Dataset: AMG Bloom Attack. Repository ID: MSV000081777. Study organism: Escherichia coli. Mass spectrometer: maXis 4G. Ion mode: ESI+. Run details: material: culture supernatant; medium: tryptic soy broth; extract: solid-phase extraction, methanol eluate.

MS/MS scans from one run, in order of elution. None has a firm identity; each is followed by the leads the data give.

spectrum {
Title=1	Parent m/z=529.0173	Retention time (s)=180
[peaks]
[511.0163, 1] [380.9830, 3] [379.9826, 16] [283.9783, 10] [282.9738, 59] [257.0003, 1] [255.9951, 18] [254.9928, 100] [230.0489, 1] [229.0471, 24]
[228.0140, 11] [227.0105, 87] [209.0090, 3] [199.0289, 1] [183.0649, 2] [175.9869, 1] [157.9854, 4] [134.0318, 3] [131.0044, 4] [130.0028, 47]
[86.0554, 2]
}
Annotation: Formula candidates: C23H14O13P+ (94% of fragment height).

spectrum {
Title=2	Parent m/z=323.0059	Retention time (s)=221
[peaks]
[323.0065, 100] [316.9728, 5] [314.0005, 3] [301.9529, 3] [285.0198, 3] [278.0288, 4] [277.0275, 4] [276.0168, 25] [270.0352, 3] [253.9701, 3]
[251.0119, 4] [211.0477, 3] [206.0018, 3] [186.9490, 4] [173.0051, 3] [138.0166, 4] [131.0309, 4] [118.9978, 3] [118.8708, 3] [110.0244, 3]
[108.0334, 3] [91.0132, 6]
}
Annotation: Formula candidates: C7H13N2NaO7PS+ (68% of fragment height).

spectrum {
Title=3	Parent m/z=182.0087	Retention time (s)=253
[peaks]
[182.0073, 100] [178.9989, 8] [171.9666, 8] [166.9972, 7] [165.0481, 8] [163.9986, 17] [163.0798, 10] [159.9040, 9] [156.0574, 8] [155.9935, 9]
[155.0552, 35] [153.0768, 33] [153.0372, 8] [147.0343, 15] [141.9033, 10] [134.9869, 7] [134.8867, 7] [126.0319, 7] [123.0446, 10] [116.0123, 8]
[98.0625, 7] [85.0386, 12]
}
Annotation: Neutral losses: H2O to 163.9986.

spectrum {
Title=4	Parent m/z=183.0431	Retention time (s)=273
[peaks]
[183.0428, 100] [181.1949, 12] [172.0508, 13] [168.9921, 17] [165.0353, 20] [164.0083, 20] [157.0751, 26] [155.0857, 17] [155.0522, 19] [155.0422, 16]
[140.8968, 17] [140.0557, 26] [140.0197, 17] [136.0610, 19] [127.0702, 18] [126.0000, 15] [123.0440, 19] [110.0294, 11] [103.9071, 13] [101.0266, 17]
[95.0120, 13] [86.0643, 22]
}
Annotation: No confident match or formula.

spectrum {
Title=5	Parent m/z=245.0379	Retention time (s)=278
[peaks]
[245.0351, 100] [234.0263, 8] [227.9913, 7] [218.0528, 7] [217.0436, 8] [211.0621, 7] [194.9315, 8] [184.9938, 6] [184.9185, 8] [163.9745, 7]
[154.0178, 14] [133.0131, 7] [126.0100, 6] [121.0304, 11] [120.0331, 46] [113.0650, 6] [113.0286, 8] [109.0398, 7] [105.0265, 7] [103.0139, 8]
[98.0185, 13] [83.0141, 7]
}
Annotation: Neutral losses: CO to 217.0436. Formula candidates: C12H9N2O2S+ (51% of fragment height).

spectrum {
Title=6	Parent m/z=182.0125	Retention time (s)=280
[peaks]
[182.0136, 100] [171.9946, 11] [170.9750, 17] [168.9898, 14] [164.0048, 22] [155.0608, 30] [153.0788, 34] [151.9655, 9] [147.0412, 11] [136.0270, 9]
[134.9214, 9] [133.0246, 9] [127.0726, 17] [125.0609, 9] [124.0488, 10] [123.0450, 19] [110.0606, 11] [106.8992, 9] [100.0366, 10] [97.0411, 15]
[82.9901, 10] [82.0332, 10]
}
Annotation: Unassigned.

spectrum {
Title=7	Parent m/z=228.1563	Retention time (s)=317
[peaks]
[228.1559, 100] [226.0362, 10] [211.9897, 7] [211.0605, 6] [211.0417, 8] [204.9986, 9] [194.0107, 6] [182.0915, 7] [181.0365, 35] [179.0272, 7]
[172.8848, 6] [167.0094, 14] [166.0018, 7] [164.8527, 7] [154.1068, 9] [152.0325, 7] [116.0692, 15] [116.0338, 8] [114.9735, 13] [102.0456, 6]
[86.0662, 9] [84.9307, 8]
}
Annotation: By mass alone: 116.0692 C5H10NO2+.

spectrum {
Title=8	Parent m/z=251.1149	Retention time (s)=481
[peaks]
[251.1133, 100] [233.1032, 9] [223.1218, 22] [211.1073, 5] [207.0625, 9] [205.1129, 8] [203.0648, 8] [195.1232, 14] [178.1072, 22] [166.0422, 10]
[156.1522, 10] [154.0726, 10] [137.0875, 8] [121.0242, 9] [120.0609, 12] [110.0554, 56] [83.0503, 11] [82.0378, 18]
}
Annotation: Neutral losses: H2O to 233.1032. By mass alone: 83.0503 C5H7O+.

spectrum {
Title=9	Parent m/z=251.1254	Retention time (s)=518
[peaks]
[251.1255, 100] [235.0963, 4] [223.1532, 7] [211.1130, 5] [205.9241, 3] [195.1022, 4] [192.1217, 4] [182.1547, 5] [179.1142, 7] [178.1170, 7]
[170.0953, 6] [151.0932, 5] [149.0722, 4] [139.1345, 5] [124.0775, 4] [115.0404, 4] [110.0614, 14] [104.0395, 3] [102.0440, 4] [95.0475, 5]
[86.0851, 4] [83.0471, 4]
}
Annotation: Unassigned.

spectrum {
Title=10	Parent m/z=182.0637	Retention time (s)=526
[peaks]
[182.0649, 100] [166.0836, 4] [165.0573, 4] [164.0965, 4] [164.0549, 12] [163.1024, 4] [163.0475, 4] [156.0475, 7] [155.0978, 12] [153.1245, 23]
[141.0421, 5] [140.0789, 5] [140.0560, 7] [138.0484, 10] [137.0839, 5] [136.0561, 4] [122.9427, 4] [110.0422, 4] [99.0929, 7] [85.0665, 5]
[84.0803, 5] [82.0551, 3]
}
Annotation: By mass alone: 84.0803 C5H10N+. Commonly read as 84.0803 (lysine or pipecolate immonium), though other structures fit.

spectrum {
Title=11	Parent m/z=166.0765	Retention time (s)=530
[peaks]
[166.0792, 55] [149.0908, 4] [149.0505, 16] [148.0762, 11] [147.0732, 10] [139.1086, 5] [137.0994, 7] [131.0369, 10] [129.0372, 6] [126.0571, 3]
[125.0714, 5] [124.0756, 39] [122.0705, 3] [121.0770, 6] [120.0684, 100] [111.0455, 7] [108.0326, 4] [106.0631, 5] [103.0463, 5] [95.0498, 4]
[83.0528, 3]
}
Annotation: Neutral losses: NH3 to 149.0505. By mass alone: 111.0455 C6H7O2+.

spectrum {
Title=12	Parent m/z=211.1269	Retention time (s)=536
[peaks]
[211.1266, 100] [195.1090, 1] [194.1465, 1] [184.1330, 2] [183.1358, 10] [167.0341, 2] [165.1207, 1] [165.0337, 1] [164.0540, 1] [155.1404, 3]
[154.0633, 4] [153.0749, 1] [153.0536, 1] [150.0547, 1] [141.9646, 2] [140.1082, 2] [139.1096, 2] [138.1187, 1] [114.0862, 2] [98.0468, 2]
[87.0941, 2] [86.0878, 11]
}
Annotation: Neutral losses: CH2O2 to 165.1207.

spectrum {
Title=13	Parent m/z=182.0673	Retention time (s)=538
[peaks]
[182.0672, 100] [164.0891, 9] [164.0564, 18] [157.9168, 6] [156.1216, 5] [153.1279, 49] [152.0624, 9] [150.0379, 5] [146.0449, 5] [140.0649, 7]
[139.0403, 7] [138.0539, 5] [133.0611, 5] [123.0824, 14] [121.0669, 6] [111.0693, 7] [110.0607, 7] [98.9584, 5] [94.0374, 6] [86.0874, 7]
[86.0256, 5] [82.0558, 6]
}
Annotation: Neutral losses: H2O to 164.0564, 2 H2O to 146.0449.

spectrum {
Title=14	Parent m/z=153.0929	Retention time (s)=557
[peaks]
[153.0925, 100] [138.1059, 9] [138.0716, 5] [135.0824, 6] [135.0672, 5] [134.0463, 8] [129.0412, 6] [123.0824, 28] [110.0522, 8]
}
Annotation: Neutral losses: H2O to 135.0824, CH2O to 123.0824.

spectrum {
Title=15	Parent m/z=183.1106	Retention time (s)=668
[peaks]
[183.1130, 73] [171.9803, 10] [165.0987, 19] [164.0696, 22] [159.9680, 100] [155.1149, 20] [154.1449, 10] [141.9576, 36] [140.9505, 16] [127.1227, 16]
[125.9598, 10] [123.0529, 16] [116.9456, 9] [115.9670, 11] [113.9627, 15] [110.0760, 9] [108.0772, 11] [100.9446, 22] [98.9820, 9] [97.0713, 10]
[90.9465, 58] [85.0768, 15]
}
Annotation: Neutral losses: H2O to 165.0987, CO to 155.1149, C2H5NO2 to 108.0772. By mass alone: 127.1227 C7H15N2+, 85.0768 C4H9N2+.
